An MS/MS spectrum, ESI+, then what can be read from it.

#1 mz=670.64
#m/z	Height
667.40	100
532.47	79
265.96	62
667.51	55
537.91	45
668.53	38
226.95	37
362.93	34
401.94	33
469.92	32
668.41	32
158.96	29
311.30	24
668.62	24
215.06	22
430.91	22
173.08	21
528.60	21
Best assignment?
Likely inorganic or metal-containing ion. (p = 0.65). Elutes at 724 s.

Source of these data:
Species named by the depositors: Homo sapiens
MS platform: maXis
Preparation in this study: Samples extracted with ethyl acetate or methanol; analysed by LC-MS/MS on a maXis qTOF instrument.
This injection: extract: ethyl acetate; clinical group: cystic fibrosis
Study: Lung cysticFibrosis tandemMS
